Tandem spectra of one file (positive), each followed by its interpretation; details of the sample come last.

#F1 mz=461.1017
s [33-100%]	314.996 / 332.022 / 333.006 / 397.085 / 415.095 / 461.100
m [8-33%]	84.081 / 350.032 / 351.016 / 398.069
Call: Neutral losses: CH2O2 to 415.095, CH2O2 + H2O to 397.085. Tentative formulas, best first: C21H21N2O8S+ (score 0.71, explains 100%). Top candidate: [M+H]+ of C21H20N2O8S. Assuming C21H21N2O8S+: main product ions: 415.095 C20H19N2O6S+, 398.069 C20H16NO6S+, 397.085 C20H17N2O5S+, 351.016 C15H11O8S+, 350.032 C15H12NO7S+, 333.006 C15H9O7S+, 332.022 C15H10NO6S+, 84.081 C5H10N+. RT 300 s.

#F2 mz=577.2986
s [33-100%]	120.081 [C8H10N+] / 250.155 [C13H20N3O2+] / 278.151 [C14H20N3O3+]
m [8-33%]	84.081 [C5H10N+] / 86.096 [C5H12N+] / 221.129 [C12H17N2O2+] / 249.124 [C13H17N2O3+] / 306.146 [C15H20N3O4+] / 375.204 [C19H27N4O4+] / 403.199
Call: Ion C27H41N6O8+, likely [M+H]+ of C27H40N6O8; structure open. This scan alone may not settle the call. (p = 0.84). RT 299 s.

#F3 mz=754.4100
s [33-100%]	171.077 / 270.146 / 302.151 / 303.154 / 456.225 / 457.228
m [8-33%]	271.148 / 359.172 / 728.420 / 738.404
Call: Small ions: 171.077 C7H11N2O3+. RT 298 s.

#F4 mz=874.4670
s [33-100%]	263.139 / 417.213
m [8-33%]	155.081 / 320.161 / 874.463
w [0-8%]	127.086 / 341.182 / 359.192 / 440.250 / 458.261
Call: Small ions: 155.081 C7H11N2O2+, 127.086 C6H11N2O+. RT 298 s.

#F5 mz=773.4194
s [33-100%]	263.139 [C14H19N2O3+] / 417.213
m [8-33%]	143.118 [C7H15N2O+] / 155.081 [C7H11N2O2+] / 240.134 [C11H18N3O3+] / 320.161 [C16H22N3O4+] / 773.415 [C37H57N8O10+ (precursor)]
w [0-8%]	127.086 [C6H11N2O+] / 258.145 [C11H20N3O4+] / 339.203
Call: Ion C37H57N8O10+, likely [M+H]+ of C37H56N8O10; structure open. Class: Carboxylic acids and derivatives. (p = 0.83). RT 298 s.

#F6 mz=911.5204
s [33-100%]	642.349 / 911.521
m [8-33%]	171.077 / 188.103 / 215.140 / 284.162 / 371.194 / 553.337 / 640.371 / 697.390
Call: Small ions: 171.077 C7H11N2O3+. RT 297 s.

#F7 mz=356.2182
s [33-100%]	70.065 [C4H8N+] / 86.096 [C5H12N+] / 132.102 [C6H14NO2+] / 184.112 [C13H14N+ (C4H16N2O5 lost)] / 213.139 [C14H17N2+ (C3H13NO5 lost)]
m [8-33%]	114.055 [C5H8NO2+] / 186.128 [C13H16N+ (C4H14N2O5 lost)] / 196.112 [C14H14N+ (C3H16N2O5 lost)] / 197.128 [C10H17N2O2+ (C7H13NO3 lost)] / 198.128 [C14H16N+ (C3H14N2O5 lost)]
Call: The ion is C17H30N3O5+. This scan alone may not settle the call. (p = 0.94). RT 298 s.

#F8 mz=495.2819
s [33-100%]	72.080 [C4H10N+] / 84.080 [C5H10N+] / 226.144 [C12H20NO3+]
m [8-33%]	70.065 [C4H8N+] / 89.107 [C4H13N2+] / 170.081 [C8H12NO3+] / 192.102 [C11H14NO2+] / 348.190 / 359.266 [C17H35N4O4+ (C7H4O3 lost)] / 495.276 [C24H39N4O7+ (precursor)]
Call: Best ion formula, uncertain: C24H39N4O7+. This ion alone may not settle the call. (p = 0.55). RT 297 s.

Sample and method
Organism or sample type: Burkholderia
Acquired on: Orbitrap ID-X
Extract: butanol
Method: Orbitrap ID-X LC-MS/MS
Medium: 2S4G
Data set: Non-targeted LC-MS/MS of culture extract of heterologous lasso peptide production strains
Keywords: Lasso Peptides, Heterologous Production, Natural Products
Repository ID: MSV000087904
